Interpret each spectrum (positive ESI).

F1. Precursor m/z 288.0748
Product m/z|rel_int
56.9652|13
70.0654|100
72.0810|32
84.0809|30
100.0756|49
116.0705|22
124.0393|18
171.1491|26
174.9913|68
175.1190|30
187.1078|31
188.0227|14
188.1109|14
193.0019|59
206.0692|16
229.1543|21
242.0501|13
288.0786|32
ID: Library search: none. Tentative formulas, best first: C8H20NO6P2+, score 0.50. The first would be C8H19NO6P2 as [M+H]+. If C8H20NO6P2+: peaks explained: 193.0019 C2H11O6P2+, 188.0227 C3H12NO4P2+, 174.9913 C2H9O5P2+, 124.0393 C6H6NO2+, 116.0705 C5H10NO2+, 100.0756 C5H10NO+, 84.0809 C5H10N+, 72.0810 C4H10N+, 70.0654 C4H8N+. Eluted at 0.4 min.

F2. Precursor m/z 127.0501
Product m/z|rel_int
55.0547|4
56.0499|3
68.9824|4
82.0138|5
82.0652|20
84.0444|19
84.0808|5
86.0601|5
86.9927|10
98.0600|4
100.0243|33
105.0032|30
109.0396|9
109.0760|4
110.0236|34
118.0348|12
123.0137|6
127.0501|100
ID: [M+H]+ of C5H6N2O2; best candidate, uncertain: Thymine, Cc1cnc(O)nc1O. Eluted at 0.4 min.

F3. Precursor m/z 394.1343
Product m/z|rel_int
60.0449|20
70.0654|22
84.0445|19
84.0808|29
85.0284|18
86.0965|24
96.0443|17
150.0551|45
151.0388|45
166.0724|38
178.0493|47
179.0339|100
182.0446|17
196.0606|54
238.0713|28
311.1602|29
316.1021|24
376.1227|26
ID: [M+H]+ of C15H23NO11; a weak lead is CC(=O)NC1C(O)CC(O)(C(=O)O)OC1C(OC(C)=O)C(O)COC(C)=O or something close to it. Estimated probability 0.51. Eluted at 0.4 min.
Structure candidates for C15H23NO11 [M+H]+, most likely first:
- CC(=O)NC1C(O)CC(O)(C(=O)O)OC1C(OC(C)=O)C(O)COC(C)=O (37%)
- CC(=O)NC1C(O)CC(O)(C(=O)O)OC1C(O)C(COC(C)=O)OC(C)=O (14%)
- CC(=O)NC(C(O)CC(=O)C(=O)O)C(O)C(OC(C)=O)C(O)COC(C)=O (6%)
- CC(=O)NC(C(O)CC(=O)C(=O)O)C(O)C(O)C(COC(C)=O)OC(C)=O (4%)
- other (39%)
Fragment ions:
- 376.1227: C15H22NO10+
- 316.1021: C13H18NO8+
- 196.0606: C9H10NO4+
- 182.0446: C8H8NO4+
- 179.0339: C9H7O4+
- 178.0493: C9H8NO3+
- 151.0388: C8H7O3+
- 150.0551: C8H8NO2+
- 96.0443: C5H6NO+
- 86.0965: C5H12N+
- 85.0284: C4H5O2+
- 84.0808: C5H10N+
- 84.0445: C4H6NO+
- 70.0654: C4H8N+
- 60.0449: C2H6NO+

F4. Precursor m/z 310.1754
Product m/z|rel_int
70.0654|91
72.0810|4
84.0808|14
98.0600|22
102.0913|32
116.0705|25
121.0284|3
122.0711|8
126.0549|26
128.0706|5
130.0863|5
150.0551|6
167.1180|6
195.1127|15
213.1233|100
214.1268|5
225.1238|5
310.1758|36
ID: [M+H]+ of C15H23N3O4; probably Pro-Pro-Pro, O=C(O)C1CCCN1C(=O)C1CCCN1C(=O)C1CCCN1 or a near isomer. Likely class: Polypeptides. Estimated probability 0.75. Eluted at 0.4 min.
Structure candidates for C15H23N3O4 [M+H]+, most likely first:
- Pro-Pro-Pro, O=C(O)C1CCCN1C(=O)C1CCCN1C(=O)C1CCCN1 (75%)
- other (25%)
Fragment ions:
- 310.1758: C15H24N3O4+ precursor
- 225.1238: C11H17N2O3+
- 213.1233: C10H17N2O3+
- 195.1127: C10H15N2O2+
- 167.1180: C9H15N2O+
- 150.0551: C8H8NO2+
- 130.0863: C6H12NO2+
- 128.0706: C6H10NO2+
- 126.0549: C6H8NO2+
- 122.0711: C6H8N3+
- 116.0705: C5H10NO2+
- 102.0913: C5H12NO+
- 98.0600: C5H8NO+
- 84.0808: C5H10N+
- 72.0810: C4H10N+
- 70.0654: C4H8N+

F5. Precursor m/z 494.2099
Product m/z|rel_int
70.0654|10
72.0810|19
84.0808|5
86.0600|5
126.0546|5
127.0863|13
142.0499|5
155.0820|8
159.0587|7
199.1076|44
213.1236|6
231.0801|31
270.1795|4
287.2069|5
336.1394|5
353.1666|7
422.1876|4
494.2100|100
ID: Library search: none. Tentative formulas, best first: C27H32N3O4S+, score 0.51. The first would be C27H31N3O4S as [M+H]+. If C27H32N3O4S+: fragments: 353.1666 C21H25N2OS+, 336.1394 C24H18NO+, 213.1236 C10H17N2O3+, 199.1076 C9H15N2O3+, 159.0587 C6H11N2OS+, 155.0820 C7H11N2O2+, 142.0499 C6H8NO3+, 127.0863 C6H11N2O+, 126.0546 C6H8NO2+, 86.0600 C4H8NO+, 84.0808 C5H10N+, 72.0810 C4H10N+, 70.0654 C4H8N+. Eluted at 0.4 min.

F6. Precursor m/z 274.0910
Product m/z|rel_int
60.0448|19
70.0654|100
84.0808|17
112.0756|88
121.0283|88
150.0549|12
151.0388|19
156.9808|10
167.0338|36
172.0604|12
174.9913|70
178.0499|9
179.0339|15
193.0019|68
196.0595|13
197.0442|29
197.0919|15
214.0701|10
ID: Tentative composition C11H16NO7+. Estimated probability 0.84. Eluted at 0.4 min.
Structure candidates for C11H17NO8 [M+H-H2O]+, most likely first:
- 5-N-Acetyl-2-deoxy-2,3-didehydro-neuraminic acid, CC(=O)NC1C(O)C=C(C(=O)O)OC1C(O)C(O)CO (18%)
- other (82%)
Fragment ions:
- 214.0701: C9H12NO5+
- 197.0442: C9H9O5+
- 196.0595: C9H10NO4+
- 179.0339: C9H7O4+
- 178.0499: C9H8NO3+
- 172.0604: C7H10NO4+
- 167.0338: C8H7O4+
- 151.0388: C8H7O3+
- 150.0549: C8H8NO2+
- 121.0283: C7H5O2+
- 112.0756: C6H10NO+
- 84.0808: C5H10N+
- 70.0654: C4H8N+
- 60.0448: C2H6NO+

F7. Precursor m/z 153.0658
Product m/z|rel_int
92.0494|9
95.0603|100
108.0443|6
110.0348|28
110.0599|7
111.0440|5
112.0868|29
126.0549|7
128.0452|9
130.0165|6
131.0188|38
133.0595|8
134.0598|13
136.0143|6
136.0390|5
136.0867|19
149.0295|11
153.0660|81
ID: Ion C7H9N2O2+, likely [M+H]+ of C7H8N2O2; structure open. Eluted at 0.4 min.

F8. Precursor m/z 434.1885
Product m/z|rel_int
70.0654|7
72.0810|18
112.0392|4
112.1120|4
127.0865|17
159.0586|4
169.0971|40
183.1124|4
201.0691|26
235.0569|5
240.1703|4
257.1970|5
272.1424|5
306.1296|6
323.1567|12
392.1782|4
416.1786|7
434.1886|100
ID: Ion C17H32N5O4S2+, likely [M+H]+ of C17H31N5O4S2; structure open. Estimated probability 0.87. Eluted at 0.4 min.
Fragment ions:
- 434.1886: C17H32N5O4S2+ precursor
- 416.1786: C17H30N5O3S2+
- 392.1782: C15H30N5O3S2+
- 323.1567: C12H27N4O2S2+
- 306.1296: C12H24N3O2S2+
- 272.1424: C12H22N3O2S+
- 257.1970: C12H25N4O2+
- 240.1703: C12H22N3O2+
- 183.1124: C9H15N2O2+
- 169.0971: C8H13N2O2+
- 159.0586: C6H11N2OS+
- 127.0865: C6H11N2O+
- 112.1120: C7H14N+
- 112.0392: C5H6NO2+
- 72.0810: C4H10N+
- 70.0654: C4H8N+

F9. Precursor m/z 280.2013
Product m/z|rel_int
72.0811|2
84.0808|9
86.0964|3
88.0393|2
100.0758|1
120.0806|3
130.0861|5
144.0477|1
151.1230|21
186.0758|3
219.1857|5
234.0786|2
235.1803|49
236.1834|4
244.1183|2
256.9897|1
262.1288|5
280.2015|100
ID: Tentative composition C15H26N3O2+. Estimated probability 0.61. Eluted at 0.4 min.
Fragment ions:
- 280.2015: C15H26N3O2+ precursor
- 235.1803: C14H23N2O+
- 219.1857: C14H23N2+
- 151.1230: C9H15N2+
- 130.0861: C6H12NO2+
- 120.0806: C8H10N+
- 88.0393: C3H6NO2+
- 86.0964: C5H12N+
- 84.0808: C5H10N+

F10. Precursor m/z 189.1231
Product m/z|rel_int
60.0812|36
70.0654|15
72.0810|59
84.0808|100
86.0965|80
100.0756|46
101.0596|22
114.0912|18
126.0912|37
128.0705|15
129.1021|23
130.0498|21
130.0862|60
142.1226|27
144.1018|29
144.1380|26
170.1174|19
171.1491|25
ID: Ion C8H17N2O3+, likely [M+H]+ of C8H16N2O3; structure open. Estimated probability 0.81. Eluted at 0.4 min.
Structure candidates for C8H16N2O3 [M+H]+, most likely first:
- N-alpha-acetyllysine, CC(=O)NC(CCCCN)C(=O)O (6%)
- 2-(5-aminopentanoylamino)propanoic acid, CC(NC(=O)CCCCN)C(=O)O (6%)
- Ala-Val, CC(N)C(=O)NC(C(=O)O)C(C)C (5%)
- 2-(3-aminopropanoylamino)-3-methylbutanoic acid, CC(C)C(NC(=O)CCN)C(=O)O (3%)
- other (80%)
Fragment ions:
- 144.1018: C7H14NO2+
- 130.0862: C6H12NO2+
- 130.0498: C5H8NO3+
- 129.1021: C6H13N2O+
- 128.0705: C6H10NO2+
- 126.0912: C7H12NO+
- 114.0912: C6H12NO+
- 101.0596: C5H9O2+
- 100.0756: C5H10NO+
- 86.0965: C5H12N+
- 84.0808: C5H10N+
- 72.0810: C4H10N+
- 70.0654: C4H8N+
- 60.0812: C3H10N+

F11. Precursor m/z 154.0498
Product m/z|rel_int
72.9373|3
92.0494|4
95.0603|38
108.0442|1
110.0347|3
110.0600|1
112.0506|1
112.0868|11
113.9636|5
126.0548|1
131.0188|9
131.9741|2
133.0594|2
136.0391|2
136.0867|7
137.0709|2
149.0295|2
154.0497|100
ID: Tentative composition C7H8NO3+. Eluted at 0.4 min.

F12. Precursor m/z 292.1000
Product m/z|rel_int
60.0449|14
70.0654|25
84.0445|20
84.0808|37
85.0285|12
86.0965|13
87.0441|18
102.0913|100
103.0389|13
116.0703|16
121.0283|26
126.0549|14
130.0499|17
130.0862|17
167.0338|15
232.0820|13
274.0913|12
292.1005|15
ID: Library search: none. Tentative formulas, best first: C9H19NNaO8+, score 0.32. Small ions: 130.0862 C6H12NO2+, 130.0499 C5H8NO3+, 126.0549 C6H8NO2+, 116.0703 C5H10NO2+, 103.0389 C4H7O3+, 102.0913 C5H12NO+, 87.0441 C4H7O2+, 86.0965 C5H12N+, 85.0285 C4H5O2+, 84.0808 C5H10N+, 84.0445 C4H6NO+, 70.0654 C4H8N+, 60.0449 C2H6NO+. Often a marker: 84.0808 (lysine or pipecolate immonium), 84.0445 (glutamate or glutamine fragment), 70.0654 (proline immonium); isomers are possible. Eluted at 0.4 min.

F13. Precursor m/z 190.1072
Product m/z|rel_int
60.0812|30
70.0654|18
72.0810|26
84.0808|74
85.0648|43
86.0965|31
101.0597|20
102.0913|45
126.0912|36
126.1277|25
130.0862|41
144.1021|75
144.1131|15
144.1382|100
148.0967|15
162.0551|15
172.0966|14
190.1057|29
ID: Composition C8H16NO4+; not identified further. Estimated probability 1.00. Eluted at 0.4 min.
Fragment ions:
- 190.1057: C8H16NO4+ precursor
- 172.0966: C8H14NO3+
- 148.0967: C6H14NO3+
- 144.1021: C7H14NO2+
- 130.0862: C6H12NO2+
- 126.0912: C7H12NO+
- 102.0913: C5H12NO+
- 101.0597: C5H9O2+
- 86.0965: C5H12N+
- 85.0648: C5H9O+
- 84.0808: C5H10N+
- 72.0810: C4H10N+
- 70.0654: C4H8N+
- 60.0812: C3H10N+

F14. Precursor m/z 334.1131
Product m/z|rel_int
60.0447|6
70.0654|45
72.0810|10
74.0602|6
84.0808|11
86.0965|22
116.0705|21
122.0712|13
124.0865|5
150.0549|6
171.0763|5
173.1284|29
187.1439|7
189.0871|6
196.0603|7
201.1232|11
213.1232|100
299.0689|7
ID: Composition C13H20NO9+; not identified further. A better scan would help confirm this. Eluted at 0.4 min.

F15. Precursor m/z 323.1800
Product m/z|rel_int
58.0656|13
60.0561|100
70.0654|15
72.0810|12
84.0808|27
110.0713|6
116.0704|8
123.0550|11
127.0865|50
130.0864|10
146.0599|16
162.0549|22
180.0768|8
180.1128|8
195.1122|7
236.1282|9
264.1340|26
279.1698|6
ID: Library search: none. No confident formula. Small ions: 130.0864 C6H12NO2+, 127.0865 C6H11N2O+, 123.0550 C6H7N2O+, 116.0704 C5H10NO2+, 110.0713 C5H8N3+, 84.0808 C5H10N+, 72.0810 C4H10N+, 70.0654 C4H8N+, 58.0656 C3H8N+. Often a marker: 84.0808 (lysine or pipecolate immonium); isomers are possible. Eluted at 0.5 min.

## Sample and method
Organism: Homo sapiens
Acquired on: Q Exactive
Preparation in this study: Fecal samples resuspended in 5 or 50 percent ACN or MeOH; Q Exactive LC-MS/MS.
Material: feces
Extract: 5% acetonitrile
Project: Fecal characterization test dataset
